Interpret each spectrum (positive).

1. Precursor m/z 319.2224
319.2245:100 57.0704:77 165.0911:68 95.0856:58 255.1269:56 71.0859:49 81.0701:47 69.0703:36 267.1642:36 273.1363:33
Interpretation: Ranked ion formulas (unconfirmed): C15H31N2O5+ (76% of fragment height). The first would be C15H30N2O5 as [M+H]+. Assuming C15H31N2O5+: peaks explained: 165.0911 C10H13O2+, 95.0856 C7H11+, 81.0701 C6H9+, 71.0859 C5H11+, 69.0703 C5H9+, 57.0704 C4H9+. RT 368 s.

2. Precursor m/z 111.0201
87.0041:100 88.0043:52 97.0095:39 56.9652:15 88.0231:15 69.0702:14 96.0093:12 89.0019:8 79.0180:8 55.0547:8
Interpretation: No annotation. RT 368 s.

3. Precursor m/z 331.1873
149.0598:100[C9H9O2+] 331.1873:65[precursor] 105.0335:9[C7H5O+] 81.0701:2 95.0855:1 57.0704:1 67.0545:1
Interpretation: [M+Na]+ of C18H28O4; best candidate, uncertain: 2-(2-heptoxyethoxy)ethyl benzoate, CCCCCCCOCCOCCOC(=O)c1ccccc1. RT 369 s.
Structure candidates for C18H28O4 [M+Na]+, most likely first: 2-(2-heptoxyethoxy)ethyl benzoate, CCCCCCCOCCOCCOC(=O)c1ccccc1 (0.57) | other (0.43)

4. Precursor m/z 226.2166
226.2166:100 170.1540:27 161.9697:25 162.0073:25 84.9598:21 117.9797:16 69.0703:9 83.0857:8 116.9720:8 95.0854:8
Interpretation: Best ion formula, uncertain: C14H28NO+. RT 374 s.

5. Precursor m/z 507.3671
104.1069:100 165.0912:45[C10H13O2+] 95.0854:24[C7H11+] 81.0701:21[C6H9+] 132.1016:18 99.0805:16[C6H11O+] 93.0700:14[C7H9+] 69.0701:12[C5H9+] 109.1015:12[C8H13+] 133.1010:12[C10H13+]
Interpretation: C30H51O6+; most likely C30H50O6 as [M+H]+. No structure assigned. This scan alone may not settle the call. RT 379 s.

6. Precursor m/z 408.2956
155.0704:100[C8H11O3+] 345.1577:81 343.1567:62 89.0598:36[C4H9O2+] 163.1327:34[C8H19O3+] 344.1599:29 145.1227:26[C8H17O2+] 95.0856:21[C7H11+] 271.0846:21 215.0579:20
Interpretation: C20H42NO7+; most likely C20H38O7 as [M+NH4]+. No structure assigned. This scan alone may not settle the call. RT 380 s.
Structure candidates for C20H38O7 [M+NH4]+, most likely first: CCCCOCCOCCOC(=O)CCCCC(=O)OCCOCCCC (in silico) (0.16) | other (0.84)

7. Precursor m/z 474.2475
387.1514:100 149.0600:64[C9H9O2+] 105.0336:62[C7H5O+] 405.1621:57 149.0961:36[C10H13O+] 165.0913:36[C10H13O2+] 291.1588:24[C17H23O4+] 81.0700:23[C6H9+] 95.0855:19[C7H11+] 109.1015:17[C8H13+]
Interpretation: C26H36NO7+; most likely C26H32O7 as [M+NH4]+. No structure assigned. This scan alone may not settle the call. RT 382 s.

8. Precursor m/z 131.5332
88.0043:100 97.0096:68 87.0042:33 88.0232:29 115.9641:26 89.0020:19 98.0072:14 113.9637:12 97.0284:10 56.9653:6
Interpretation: No confident match or formula. RT 383 s.

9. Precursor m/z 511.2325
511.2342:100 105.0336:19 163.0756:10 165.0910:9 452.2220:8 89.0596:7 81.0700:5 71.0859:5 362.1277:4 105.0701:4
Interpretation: Small ions: 105.0701 C8H9+, 89.0596 C4H9O2+, 81.0700 C6H9+, 71.0859 C5H11+. RT 384 s.

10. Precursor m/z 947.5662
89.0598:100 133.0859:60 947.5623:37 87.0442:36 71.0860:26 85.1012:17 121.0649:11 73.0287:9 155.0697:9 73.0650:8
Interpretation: Small ions: 121.0649 C8H9O+, 89.0598 C4H9O2+, 87.0442 C4H7O2+, 85.1012 C6H13+, 73.0650 C4H9O+, 73.0287 C3H5O2+, 71.0860 C5H11+. RT 388 s.

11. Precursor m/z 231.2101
105.0335:100 231.2105:41[precursor] 197.0121:41 135.1169:36[C10H15+ loss of C7H12] 121.1012:31[C9H13+] 93.0699:29[C7H9+] 107.0855:20[C8H11+] 149.1328:20[C11H17+ loss of C6H10] 81.0701:19[C6H9+] 215.0228:18
Interpretation: Composition C17H27+; not identified further. RT 394 s.
Structure candidates for C17H28O [M+H-H2O]+, most likely first: OC1(C2CCC3CCCCC3C2)C2CCCCC21 (0.05) | 8-(cyclohepten-1-yl)spiro[4.5]decan-8-ol, OC1(C2=CCCCCC2)CCC2(CCCC2)CC1 (0.05) | di(cycloocten-1-yl)methanol, OC(C1=CCCCCCC1)C1=CCCCCCC1 (0.04) | other (0.86)

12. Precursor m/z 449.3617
89.0597:100 57.0703:90[C4H9+] 71.0858:89[C5H11+] 431.3524:67[C28H47O3+ loss of H2O] 95.0854:65[C7H11+] 413.3409:62[C28H45O2+ loss of 2 H2O] 149.0598:59[C9H9O2+] 133.0860:56 151.0752:53[C9H11O2+] 81.0700:51[C6H9+]
Interpretation: Best ion formula, uncertain: C28H49O4+. RT 402 s.
Structure candidates for C28H48O4 [M+H]+, most likely first: Typhasterol, CC(C)C(C)C(O)C(O)C(C)C1CCC2C3CC(=O)C4CC(O)CCC4(C)C3CCC12C (0.25) | C=C(CCC(C)C1CCC2C3CC(O)C4(O)CC(O)CC(O)C4(C)C3CCC12C)C(C)C (0.12) | C=C(CCC(C)C1CCC2C3C(O)C(O)C4(O)CC(O)CCC4(C)C3CCC12C)C(C)C (0.09) | CC(CCC(C)C(C)(C)O)C1CCC2C3CC(=O)C4(O)CC(O)CCC4(C)C3CCC12C (0.04) | other (0.50)

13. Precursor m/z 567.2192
567.2204:100[precursor] 347.1102:30[C16H20NaO7+] 89.0597:18[C4H9O2+] 445.1832:14 233.0784:11[C11H14NaO4+] 133.0861:8[C6H13O3+] 71.0858:6[C5H11+] 57.0703:5[C4H9+] 85.1012:4[C6H13+] 87.0441:4[C4H7O2+]
Interpretation: C29H36NaO10+; most likely C29H36O10 as [M+Na]+. No structure assigned. RT 402 s.
Structure candidates for C29H36O10 [M+Na]+, most likely first: 10-Deacetylbaccatin III, CC(=O)OC12COC1CC(O)C1(C)C(=O)C(O)C3=C(C)C(O)CC(O)(C(OC(=O)c4ccccc4)C21)C3(C)C (0.23) | C=C(C)C12OC3(C)OC1C1C(O)C(C)(O)C(O)C4(O)C(O)C(C)=CC4C1(O3)C(C)C2OC(=O)c1ccccc1 (0.07) | other (0.70)

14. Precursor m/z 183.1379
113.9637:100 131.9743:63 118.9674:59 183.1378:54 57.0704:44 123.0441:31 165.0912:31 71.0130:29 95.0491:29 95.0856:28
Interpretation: C11H19O2+; most likely C11H18O2 as [M+H]+. No structure assigned. RT 407 s.

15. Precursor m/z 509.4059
89.0597:100 133.0859:55 71.0858:46[C5H11+] 57.0703:45[C4H9+] 85.1013:26[C6H13+] 177.1122:12 447.3471:5 69.0703:5[C5H9+] 87.0440:5[C4H7O2+] 99.1169:4
Interpretation: Best ion formula, uncertain: C27H57O8+. This ion alone may not settle the call. RT 417 s.

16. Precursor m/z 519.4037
69.0702:100[C5H9+] 59.0495:68[C3H7O+] 139.1116:65[C9H15O+] 89.0598:53 95.0854:49[C7H11+] 81.0700:48[C6H9+] 67.0545:35[C5H7+] 345.2791:33[C23H37O2+] 93.0700:33[C7H9+] 55.0184:31[C3H3O+]
Interpretation: C32H55O5+; most likely C32H54O5 as [M+H]+. No structure assigned. RT 427 s.

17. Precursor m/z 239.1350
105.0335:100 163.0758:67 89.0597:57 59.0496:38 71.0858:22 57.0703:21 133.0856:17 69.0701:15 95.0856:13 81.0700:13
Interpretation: Small ions: 95.0856 C7H11+, 89.0597 C4H9O2+, 81.0700 C6H9+, 71.0858 C5H11+, 69.0701 C5H9+. RT 433 s.

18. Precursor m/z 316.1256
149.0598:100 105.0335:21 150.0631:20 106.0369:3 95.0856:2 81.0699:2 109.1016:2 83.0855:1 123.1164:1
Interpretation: Likely Diethylene glycol dibenzoate, O=C(OCCOCCOC(=O)c1ccccc1)c1ccccc1 (C18H18O5, [M+H]+). What was isolated is the M+1 isotope of that ion. RT 441 s.

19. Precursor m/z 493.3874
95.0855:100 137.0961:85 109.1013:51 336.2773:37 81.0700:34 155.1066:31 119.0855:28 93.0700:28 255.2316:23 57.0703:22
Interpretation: Ranked ion formulas (unconfirmed): C30H53O5+ (90% of fragment height). Assuming C30H53O5+: assigned ions: 255.2316 C16H31O2+, 155.1066 C9H15O2+, 137.0961 C9H13O+, 119.0855 C9H11+, 109.1013 C8H13+, 95.0855 C7H11+, 93.0700 C7H9+, 81.0700 C6H9+, 57.0703 C4H9+. RT 442 s.

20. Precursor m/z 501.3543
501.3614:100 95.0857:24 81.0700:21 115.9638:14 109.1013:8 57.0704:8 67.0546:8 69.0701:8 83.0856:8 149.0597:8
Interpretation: Small ions: 109.1013 C8H13+, 95.0857 C7H11+, 83.0856 C6H11+, 81.0700 C6H9+, 69.0701 C5H9+, 67.0546 C5H7+, 57.0704 C4H9+. RT 444 s.

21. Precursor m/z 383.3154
95.0855:100[C7H11+] 81.0701:83[C6H9+] 121.1012:55[C9H13+] 67.0546:54[C5H7+] 93.0699:38[C7H9+] 109.1012:35[C8H13+] 107.0853:33[C8H11+] 69.0702:32[C5H9+] 100.0757:30 135.1167:30[C10H15+]
Interpretation: C23H43O4+; most likely C23H42O4 as [M+H]+. No structure assigned. RT 450 s.
Structure candidates for C23H42O4 [M+H]+, most likely first: dimethyl henicos-10-enedioate, COC(=O)CCCCCCCCC=CCCCCCCCCCC(=O)OC (0.15) | other (0.85)

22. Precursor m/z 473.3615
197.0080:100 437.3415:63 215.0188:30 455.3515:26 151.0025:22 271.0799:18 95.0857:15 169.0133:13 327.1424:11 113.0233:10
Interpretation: Composition C30H49O4+; not identified further. Some main peaks are unassigned, so the spectrum may be mixed. RT 456 s.

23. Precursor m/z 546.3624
251.0553:100[C12H11O6+] 223.0597:60[C11H11O5+] 269.0653:49[C12H13O7+] 325.1275:47 179.0695:30[C10H11O3+] 177.0546:28[C10H9O3+] 207.0648:24[C11H11O4+] 195.0658:18[C10H11O4+] 381.1922:17 215.1281:10[C11H19O4+]
Interpretation: C28H52NO9+; most likely C28H48O9 as [M+NH4]+. No structure assigned. RT 482 s.

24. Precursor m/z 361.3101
163.0755:100[C10H11O2+] 95.0856:51[C7H11+] 105.0337:48[C7H5O+] 69.0702:43[C5H9+] 57.0703:41[C4H9+] 164.0785:41 81.0700:39[C6H9+] 83.0857:38[C6H11+] 71.0859:37[C5H11+] 161.1328:32[C12H17+]
Interpretation: Best ion formula, uncertain: C24H41O2+. RT 484 s.

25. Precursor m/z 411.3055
411.3081:100[precursor] 149.0961:38[C10H13O+] 81.0700:14[C6H9+] 95.0856:10[C7H11+] 133.1012:5[C10H13+] 109.1014:5[C8H13+] 83.0856:4[C6H11+] 107.0859:4[C8H11+] 227.8679:3 97.1014:3[C7H13+]
Interpretation: C22H44NaO5+; most likely C22H44O5 as [M+Na]+. No structure assigned. This ion alone may not settle the call. RT 487 s.

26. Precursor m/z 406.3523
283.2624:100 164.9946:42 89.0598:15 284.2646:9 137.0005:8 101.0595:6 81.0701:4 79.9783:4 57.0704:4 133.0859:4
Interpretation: C22H48NO5+; most likely C22H44O5 as [M+NH4]+. No structure assigned. Some main peaks are unassigned, so the spectrum may be mixed. RT 487 s.

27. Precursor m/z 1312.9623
59.0496:100[C3H7O+] 117.0910:36[C6H13O2+] 175.1331:16[C9H19O3+] 57.0339:16[C3H5O+] 115.0754:14[C6H11O2+] 87.0441:9[C4H7O2+] 99.0803:6[C6H11O+] 233.1746:4 101.0964:2 157.1225:2
Interpretation: Best ion formula, uncertain: C66H138NO23+. RT 492 s.
Structure candidates for C66H134O23 [M+NH4]+, most likely first: CC(O)COC(C)COC(C)COC(C)COC(C)COC(C)COC(C)COC(C)COC(C)COC(C)COC(C)COC(C)COC(C)COC(C)COC(C)COC(C)COC(C)COC(C)COC(C)COC(C)COC(C)COC(C)CO (0.18) | other (0.82)

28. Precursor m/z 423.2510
180.9896:100[C4H6O6P+] 152.9943:26[C3H6O5P+] 162.9788:25[C4H4O5P+] 237.0523:16[C8H14O6P+] 341.1801:6 205.0162:5 191.0010:4 367.1861:4[C16H32O7P+ loss of C4H8] 57.9981:3 198.9996:3
Interpretation: [M+H]+ of C20H39O7P; best candidate, uncertain: dibutyl 2-dibutoxyphosphorylbutanedioate, CCCCOC(=O)CC(C(=O)OCCCC)P(=O)(OCCCC)OCCCC. RT 492 s.
Structure candidates for C20H39O7P [M+H]+, most likely first: dibutyl 2-dibutoxyphosphorylbutanedioate, CCCCOC(=O)CC(C(=O)OCCCC)P(=O)(OCCCC)OCCCC (0.61) | other (0.39)

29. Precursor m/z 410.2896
149.0598:100[C9H9O2+] 227.2007:97[C14H27O2+] 105.0335:11[C7H5O+] 95.0856:4 57.0703:3 123.1161:3 150.0626:3 304.1353:3 69.0702:3 130.0593:3
Interpretation: [M+NH4]+ of C23H36O5; probably 2-(2-dodecanoyloxyethoxy)ethyl benzoate, CCCCCCCCCCCC(=O)OCCOCCOC(=O)c1ccccc1 or a near isomer. Likely class: Benzene and substituted derivatives. RT 493 s.
Structure candidates for C23H36O5 [M+NH4]+, most likely first: 2-(2-dodecanoyloxyethoxy)ethyl benzoate, CCCCCCCCCCCC(=O)OCCOCCOC(=O)c1ccccc1 (0.77) | other (0.23)

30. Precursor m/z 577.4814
69.0702:100[C5H9+] 81.0701:44[C6H9+] 139.1118:39[C9H15O+] 95.0856:38[C7H11+] 89.0599:32 83.0856:15[C6H11+] 57.0704:14[C4H9+] 55.0183:14[C3H3O+] 147.1170:13[C11H15+] 55.0548:13[C4H7+]
Interpretation: A weak lead: FA 36:3;O4, C36H66O6, [M+H-H2O]+. RT 493 s.

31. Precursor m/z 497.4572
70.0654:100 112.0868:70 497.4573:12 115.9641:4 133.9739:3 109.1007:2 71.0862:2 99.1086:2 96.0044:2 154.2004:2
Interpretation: Small ions: 112.0868 C5H10N3+, 70.0654 C4H8N+. Ranked ion formulas (unconfirmed): C32H57N4+ (65% of fragment height). RT 497 s.

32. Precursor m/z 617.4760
617.4756:100[precursor] 337.2332:21[C18H34NaO4+] 339.2504:11[C18H36NaO4+] 89.0598:6 71.0861:2[C5H11+] 133.0853:2 335.2173:2[C18H32NaO4+] 492.7767:1 128.1640:1
Interpretation: Best ion formula, uncertain: C36H66NaO6+. RT 520 s.

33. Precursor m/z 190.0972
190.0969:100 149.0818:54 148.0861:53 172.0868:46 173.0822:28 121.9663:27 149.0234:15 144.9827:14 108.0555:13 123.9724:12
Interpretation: C10H12N3O+; most likely C10H11N3O as [M+H]+. No structure assigned. RT 527 s.

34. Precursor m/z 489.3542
233.1147:100[C12H18NaO3+] 489.3525:32[precursor] 361.1918:20 229.1436:10[C12H21O4+] 417.2551:9 305.1334:7 313.8839:5 61.9723:4 79.9191:4
Interpretation: C28H50NaO5+; most likely C28H50O5 as [M+Na]+. No structure assigned. RT 531 s.

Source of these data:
Source: Homo sapiens
MS platform: Q Exactive
This injection: method: C18 RP-UHPLC Q Exactive positive; dose: 10 mg feces; material: feces
Project: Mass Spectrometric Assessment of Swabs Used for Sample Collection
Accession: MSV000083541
